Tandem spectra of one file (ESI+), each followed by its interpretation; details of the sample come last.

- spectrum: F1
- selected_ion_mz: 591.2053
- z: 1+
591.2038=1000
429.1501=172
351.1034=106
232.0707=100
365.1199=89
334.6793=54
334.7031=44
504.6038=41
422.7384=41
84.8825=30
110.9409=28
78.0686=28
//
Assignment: Tentative composition C27H36NaO13+. This scan alone may not settle the call. It comes off at 233 s.

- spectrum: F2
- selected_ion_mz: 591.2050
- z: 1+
591.2039=1000 <precursor>
429.1520=225 <C21H26NaO8+ loss of C6H10O5>
232.0705=132 <C11H13NaO4+•>
351.1048=111 <C15H20NaO8+>
334.6754=93
365.1208=80 <C16H22NaO8+>
219.0629=67 <C10H12NaO4+>
82.9273=54
567.8021=38
422.7300=37
347.9451=35
352.0572=33
189.8748=32
52.9057=26
//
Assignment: [M+Na]+ of C27H36O13; a weak lead is Citrusin B, COc1cc(C(O)C(CO)Oc2c(OC)cc(C=CCO)cc2OC)ccc1OC1OC(CO)C(O)C(O)C1O or something close to it. (p = 0.51). It comes off at 235 s.
Candidates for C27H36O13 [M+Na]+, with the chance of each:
  Citrusin B, COc1cc(C(O)C(CO)Oc2c(OC)cc(C=CCO)cc2OC)ccc1OC1OC(CO)C(O)C(O)C1O 0.37
  Guaiacylglycerol beta-sinapyl ether 7-O-glucoside, COc1cc(C(OC2OC(CO)C(O)C(O)C2O)C(CO)Oc2c(OC)cc(C=CCO)cc2OC)ccc1O 0.03
  none of these 0.60

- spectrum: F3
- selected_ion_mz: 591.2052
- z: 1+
591.2040=1000 <precursor>
429.1521=161 <C21H26NaO8+ loss of C6H10O5>
232.0696=147 <C11H13NaO4+•>
351.1040=139 <C15H20NaO8+>
334.6515=121
365.1208=105 <C16H22NaO8+>
82.9206=32
561.1887=32
504.7470=30
145.8448=30
175.0379=30
69.0300=25
//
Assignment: [M+Na]+ of C27H36O13; a weak lead is Citrusin B, COc1cc(C(O)C(CO)Oc2c(OC)cc(C=CCO)cc2OC)ccc1OC1OC(CO)C(O)C(O)C1O or something close to it. Class: Lignan glycosides. (p = 0.57). It comes off at 235 s.
Candidates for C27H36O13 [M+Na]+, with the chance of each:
  Citrusin B, COc1cc(C(O)C(CO)Oc2c(OC)cc(C=CCO)cc2OC)ccc1OC1OC(CO)C(O)C(O)C1O 0.57
  none of these 0.43

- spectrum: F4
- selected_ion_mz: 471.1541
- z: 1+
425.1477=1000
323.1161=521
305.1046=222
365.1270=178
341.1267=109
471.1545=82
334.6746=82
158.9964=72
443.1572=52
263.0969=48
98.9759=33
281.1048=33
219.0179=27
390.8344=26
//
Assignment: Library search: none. Tentative formulas, best first: C18H31O12S+ (79% of fragment height); C19H27N4O8S+ (79% of fragment height). Precursor loses CH2O2 to 425.1477. It comes off at 236 s.

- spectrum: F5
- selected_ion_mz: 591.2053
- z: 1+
591.2036=1000 <precursor>
429.1509=187 <C21H26NaO8+ loss of C6H10O5>
365.1209=140 <C16H22NaO8+>
232.0696=130
334.6803=118
351.1039=102 <C15H20NaO8+>
422.7304=49
265.1084=44 <C14H17O5+>
186.0842=42
256.0127=40
222.9373=35
//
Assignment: [M+Na]+ of C27H36O13; a weak lead is Citrusin B, COc1cc(C(O)C(CO)Oc2c(OC)cc(C=CCO)cc2OC)ccc1OC1OC(CO)C(O)C(O)C1O or something close to it. (p = 0.51). It comes off at 236 s.
Candidates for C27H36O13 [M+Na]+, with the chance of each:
  Citrusin B, COc1cc(C(O)C(CO)Oc2c(OC)cc(C=CCO)cc2OC)ccc1OC1OC(CO)C(O)C(O)C1O 0.37
  Guaiacylglycerol beta-sinapyl ether 7-O-glucoside, COc1cc(C(OC2OC(CO)C(O)C(O)C2O)C(CO)Oc2c(OC)cc(C=CCO)cc2OC)ccc1O 0.03
  none of these 0.60

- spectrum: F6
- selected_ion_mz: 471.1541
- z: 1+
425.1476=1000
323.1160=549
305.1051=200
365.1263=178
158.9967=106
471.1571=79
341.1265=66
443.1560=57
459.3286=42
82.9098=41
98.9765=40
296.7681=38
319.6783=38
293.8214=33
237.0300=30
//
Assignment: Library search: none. Tentative formulas, best first: C19H27N4O8S+ (70% of fragment height). Precursor loses CH2O2 to 425.1476. It comes off at 236 s.

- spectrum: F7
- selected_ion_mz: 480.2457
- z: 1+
72.0814=1000 <C4H10N+>
159.0762=317 <C6H11N2O3+>
258.1446=293 <C11H20N3O4+>
223.1075=242 <C11H15N2O3+>
166.0860=140 <C9H12NO2+>
213.1232=132 <C10H17N2O3+>
315.1655=107 <C13H23N4O5+ loss of C9H11NO2>
322.1766=94 <C16H24N3O4+ loss of C6H10N2O3>
480.2438=94 <precursor>
157.0968=70 <C7H13N2O2+>
74.0605=68 <C3H8NO+>
462.2339=67 <C22H32N5O6+ loss of H2O>
287.1698=42
177.1023=42 <C10H13N2O+>
131.0814=39
120.0809=39
334.7068=38
129.1023=37
//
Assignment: Tentative composition C22H34N5O7+. (p = 0.51). It comes off at 243 s.

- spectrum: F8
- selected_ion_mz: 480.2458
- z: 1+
72.0814=1000 <C4H10N+>
258.1443=275 <C11H20N3O4+>
159.0764=249 <C6H11N2O3+>
223.1074=233 <C11H15N2O3+>
213.1230=120 <C10H17N2O3+>
315.1664=119 <C13H23N4O5+ loss of C9H11NO2>
166.0860=111 <C9H12NO2+>
334.7000=101
462.2347=98 <C22H32N5O6+ loss of H2O>
480.2458=93 <precursor>
322.1758=89 <C16H24N3O4+ loss of C6H10N2O3>
157.0970=71 <C7H13N2O2+>
74.0606=62 <C3H8NO+>
422.7379=46
120.0814=40
270.1431=39
177.1028=36
297.1546=33
//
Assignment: Tentative composition C22H34N5O7+. (p = 0.51). It comes off at 244 s.

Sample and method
Sample origin: Anethum foeniculum
Instrument: Orbitrap Fusion
Material: stem
Setting: botanical garden, adult live plants
Dataset: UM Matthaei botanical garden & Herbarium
Keywords: Plant peptides
